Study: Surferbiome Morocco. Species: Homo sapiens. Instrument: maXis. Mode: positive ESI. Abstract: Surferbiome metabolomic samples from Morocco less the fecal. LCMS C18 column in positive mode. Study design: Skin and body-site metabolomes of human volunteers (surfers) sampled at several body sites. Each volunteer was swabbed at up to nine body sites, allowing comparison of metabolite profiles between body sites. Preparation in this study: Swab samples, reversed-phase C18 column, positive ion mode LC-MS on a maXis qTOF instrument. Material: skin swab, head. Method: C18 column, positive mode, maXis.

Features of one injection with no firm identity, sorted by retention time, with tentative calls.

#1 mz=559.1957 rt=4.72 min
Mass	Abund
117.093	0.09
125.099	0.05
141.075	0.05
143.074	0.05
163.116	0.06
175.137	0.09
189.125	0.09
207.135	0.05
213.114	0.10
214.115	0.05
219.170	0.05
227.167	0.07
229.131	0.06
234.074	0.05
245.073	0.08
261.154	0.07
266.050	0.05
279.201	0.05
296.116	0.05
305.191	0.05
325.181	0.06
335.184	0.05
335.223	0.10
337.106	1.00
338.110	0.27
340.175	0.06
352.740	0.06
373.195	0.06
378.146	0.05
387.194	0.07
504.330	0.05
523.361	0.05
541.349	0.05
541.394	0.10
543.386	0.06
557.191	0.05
Low-mass fragments fit 125.099 C8H13O+, 117.093 C6H13O2+. No confident formula. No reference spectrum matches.

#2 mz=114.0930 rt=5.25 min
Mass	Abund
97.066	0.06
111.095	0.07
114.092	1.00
Best ion formula, uncertain: C6H12NO+. This scan alone may not settle the call.

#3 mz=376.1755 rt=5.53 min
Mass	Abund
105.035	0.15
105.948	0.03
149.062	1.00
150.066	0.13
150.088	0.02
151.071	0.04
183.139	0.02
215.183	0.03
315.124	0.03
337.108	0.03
Best ion formula, uncertain: C20H26NO6+. This ion alone may not settle the call. Confidence 0.74.
Annotated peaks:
- 149.062 = C9H9O2+
- 105.035 = C7H5O+

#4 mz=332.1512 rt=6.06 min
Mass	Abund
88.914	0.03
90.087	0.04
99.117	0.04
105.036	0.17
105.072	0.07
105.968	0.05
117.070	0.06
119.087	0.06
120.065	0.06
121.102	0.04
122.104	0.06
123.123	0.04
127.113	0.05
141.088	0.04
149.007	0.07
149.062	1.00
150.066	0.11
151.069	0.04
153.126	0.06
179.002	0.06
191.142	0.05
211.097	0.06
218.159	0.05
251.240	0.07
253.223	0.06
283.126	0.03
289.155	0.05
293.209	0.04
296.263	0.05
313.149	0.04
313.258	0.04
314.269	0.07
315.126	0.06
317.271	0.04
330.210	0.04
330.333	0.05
Best ion formula, uncertain: C18H22NO5+. Confidence 0.79.
Annotated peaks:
- 315.126 = C18H19O5+ loss of NH3
- 211.097 = C11H15O4+
- 149.062 = C9H9O2+
- 127.113 = C8H15O+
- 120.065 = C4H10NO3+
- 119.087 = C9H11+
- 117.070 = C9H9+
- 105.072 = C8H9+
- 105.036 = C7H5O+

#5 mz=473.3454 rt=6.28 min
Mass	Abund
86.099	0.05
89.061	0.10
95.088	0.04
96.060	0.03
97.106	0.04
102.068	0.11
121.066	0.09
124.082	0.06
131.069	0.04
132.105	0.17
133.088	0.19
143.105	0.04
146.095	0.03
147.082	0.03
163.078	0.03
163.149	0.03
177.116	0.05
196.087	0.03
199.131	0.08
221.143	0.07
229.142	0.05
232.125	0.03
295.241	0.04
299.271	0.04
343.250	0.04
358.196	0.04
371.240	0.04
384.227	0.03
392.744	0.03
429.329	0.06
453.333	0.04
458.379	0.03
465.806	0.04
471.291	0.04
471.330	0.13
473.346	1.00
Low-mass fragments fit 89.061 C4H9O2+, 86.099 C5H12N+. Possible markers: 89.061 (polyethylene glycol unit), 86.099 (leucine or isoleucine immonium). No confident formula. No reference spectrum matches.

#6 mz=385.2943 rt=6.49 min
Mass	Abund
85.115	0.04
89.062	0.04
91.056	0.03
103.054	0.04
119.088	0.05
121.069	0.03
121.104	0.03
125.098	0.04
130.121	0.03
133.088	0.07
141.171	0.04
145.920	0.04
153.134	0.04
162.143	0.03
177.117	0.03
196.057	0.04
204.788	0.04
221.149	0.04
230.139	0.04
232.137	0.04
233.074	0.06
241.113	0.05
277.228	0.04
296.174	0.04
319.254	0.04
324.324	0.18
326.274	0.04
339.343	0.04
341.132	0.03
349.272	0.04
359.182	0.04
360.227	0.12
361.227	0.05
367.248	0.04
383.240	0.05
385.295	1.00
Composition C20H42NaO5+; not identified further. This ion alone may not settle the call.

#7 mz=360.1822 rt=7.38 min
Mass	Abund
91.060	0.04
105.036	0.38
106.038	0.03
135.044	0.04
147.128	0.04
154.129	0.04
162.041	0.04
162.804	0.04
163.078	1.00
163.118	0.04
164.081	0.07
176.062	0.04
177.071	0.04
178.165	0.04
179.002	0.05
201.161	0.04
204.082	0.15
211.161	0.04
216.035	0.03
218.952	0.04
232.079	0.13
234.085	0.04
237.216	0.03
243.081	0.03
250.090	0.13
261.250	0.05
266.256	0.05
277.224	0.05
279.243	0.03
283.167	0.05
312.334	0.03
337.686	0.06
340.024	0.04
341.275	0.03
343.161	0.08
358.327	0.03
Best ion formula, uncertain: C20H26NO5+. Confidence 0.84.
Annotated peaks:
- 343.161 = C20H23O5+ loss of NH3
- 163.078 = C10H11O2+
- 105.036 = C7H5O+

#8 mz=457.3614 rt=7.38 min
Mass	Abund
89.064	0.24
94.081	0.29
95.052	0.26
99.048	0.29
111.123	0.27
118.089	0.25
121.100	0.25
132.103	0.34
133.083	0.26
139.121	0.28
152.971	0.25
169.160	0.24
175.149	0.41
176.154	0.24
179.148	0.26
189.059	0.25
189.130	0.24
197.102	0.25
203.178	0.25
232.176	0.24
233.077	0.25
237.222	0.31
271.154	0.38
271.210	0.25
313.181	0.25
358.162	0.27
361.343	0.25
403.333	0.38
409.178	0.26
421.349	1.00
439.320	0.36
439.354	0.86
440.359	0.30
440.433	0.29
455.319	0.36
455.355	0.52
Precursor loses H2O to 439.354, 3 H2O to 403.333. Low-mass fragments fit 95.052 C6H7O+. No confident formula. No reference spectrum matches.

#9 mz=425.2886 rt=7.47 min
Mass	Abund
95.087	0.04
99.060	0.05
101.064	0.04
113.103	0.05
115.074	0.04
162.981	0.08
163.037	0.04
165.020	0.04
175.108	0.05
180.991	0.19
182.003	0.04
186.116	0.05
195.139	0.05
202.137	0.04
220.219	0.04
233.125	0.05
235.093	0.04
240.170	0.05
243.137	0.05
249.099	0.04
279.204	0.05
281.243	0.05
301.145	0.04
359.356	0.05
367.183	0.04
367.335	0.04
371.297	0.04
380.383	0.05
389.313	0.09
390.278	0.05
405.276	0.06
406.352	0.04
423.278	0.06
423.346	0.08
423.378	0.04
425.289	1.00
Precursor loses HCl to 389.313. Low-mass fragments fit 95.087 C7H11+. No confident formula. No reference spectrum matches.

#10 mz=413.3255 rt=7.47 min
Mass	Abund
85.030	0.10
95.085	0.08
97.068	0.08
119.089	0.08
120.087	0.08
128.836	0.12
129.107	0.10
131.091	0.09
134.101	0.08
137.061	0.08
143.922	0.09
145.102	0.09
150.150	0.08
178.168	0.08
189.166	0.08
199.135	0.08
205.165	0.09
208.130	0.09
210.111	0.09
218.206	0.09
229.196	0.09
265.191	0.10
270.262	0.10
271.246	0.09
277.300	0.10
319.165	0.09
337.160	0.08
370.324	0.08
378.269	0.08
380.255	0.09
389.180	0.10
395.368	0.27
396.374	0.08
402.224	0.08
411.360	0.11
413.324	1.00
Best ion formula, uncertain: C22H46NaO5+. This ion alone may not settle the call.

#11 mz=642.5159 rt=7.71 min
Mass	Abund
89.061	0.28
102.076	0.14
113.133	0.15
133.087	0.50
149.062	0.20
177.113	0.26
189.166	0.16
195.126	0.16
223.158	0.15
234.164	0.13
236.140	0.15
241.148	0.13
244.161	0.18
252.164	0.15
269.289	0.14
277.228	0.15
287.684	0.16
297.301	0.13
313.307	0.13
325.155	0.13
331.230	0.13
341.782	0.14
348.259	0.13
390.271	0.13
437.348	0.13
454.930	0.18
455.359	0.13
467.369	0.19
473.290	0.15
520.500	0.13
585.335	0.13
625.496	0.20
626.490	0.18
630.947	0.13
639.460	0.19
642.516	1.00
Best ion formula, uncertain: C33H72NO10+. This spectrum alone may not be enough to confirm it. Confidence 0.53.
Annotated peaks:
- 642.516 = C33H72NO10+ precursor
- 626.490 = C32H68NO10+ loss of CH4
- 625.496 = C33H69O10+ loss of NH3
- 437.348 = C23H49O7+
- 348.259 = C21H34NO3+
- 331.230 = C21H31O3+
- 269.289 = C18H37O+
- 223.158 = C10H23O5+
- 195.126 = C8H19O5+
- 189.166 = C14H21+
- 177.113 = C8H17O4+
- 149.062 = C9H9O2+
- 133.087 = C6H13O3+
- 113.133 = C8H17+
- 89.061 = C4H9O2+

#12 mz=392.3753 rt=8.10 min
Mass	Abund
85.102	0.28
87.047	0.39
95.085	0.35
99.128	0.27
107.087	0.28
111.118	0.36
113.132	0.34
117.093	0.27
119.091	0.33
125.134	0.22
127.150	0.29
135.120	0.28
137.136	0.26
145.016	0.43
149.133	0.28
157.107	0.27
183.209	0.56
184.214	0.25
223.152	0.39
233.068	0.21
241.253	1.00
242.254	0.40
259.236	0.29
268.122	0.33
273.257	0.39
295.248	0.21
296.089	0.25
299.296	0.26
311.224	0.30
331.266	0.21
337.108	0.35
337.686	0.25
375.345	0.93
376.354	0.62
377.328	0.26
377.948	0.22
Low-mass fragments fit 127.150 C9H19+, 125.134 C9H17+, 113.132 C8H17+, 111.118 C8H15+, 85.102 C6H13+. No confident formula. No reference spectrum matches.

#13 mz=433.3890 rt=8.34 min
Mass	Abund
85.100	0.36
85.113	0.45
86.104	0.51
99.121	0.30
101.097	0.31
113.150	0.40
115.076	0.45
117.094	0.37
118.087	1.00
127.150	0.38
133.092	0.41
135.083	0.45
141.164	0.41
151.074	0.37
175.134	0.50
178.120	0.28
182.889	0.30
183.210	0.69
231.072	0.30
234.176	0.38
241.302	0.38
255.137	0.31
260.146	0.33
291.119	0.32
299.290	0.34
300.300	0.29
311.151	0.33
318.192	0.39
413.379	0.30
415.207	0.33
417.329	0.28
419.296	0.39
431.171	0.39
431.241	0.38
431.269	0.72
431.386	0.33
Low-mass fragments fit 141.164 C10H21+, 127.150 C9H19+, 118.087 C5H12NO2+. No confident formula. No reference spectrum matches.

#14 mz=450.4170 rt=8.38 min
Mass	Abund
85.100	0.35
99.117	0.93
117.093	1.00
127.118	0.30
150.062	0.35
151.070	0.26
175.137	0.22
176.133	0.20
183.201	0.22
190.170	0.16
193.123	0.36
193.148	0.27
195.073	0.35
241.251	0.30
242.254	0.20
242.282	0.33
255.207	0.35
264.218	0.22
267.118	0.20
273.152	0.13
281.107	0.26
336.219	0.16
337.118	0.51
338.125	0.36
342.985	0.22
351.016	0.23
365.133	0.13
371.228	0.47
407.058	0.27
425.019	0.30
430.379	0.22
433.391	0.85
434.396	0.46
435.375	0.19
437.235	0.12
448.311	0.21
Precursor loses NH3 to 433.391. Low-mass fragments fit 99.117 C7H15+. No confident formula. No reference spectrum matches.

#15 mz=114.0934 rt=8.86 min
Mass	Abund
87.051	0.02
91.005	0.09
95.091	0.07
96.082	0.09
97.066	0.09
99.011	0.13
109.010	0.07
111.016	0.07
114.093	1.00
Likely formula C6H11NO ([M+H]+, ion C6H12NO+).
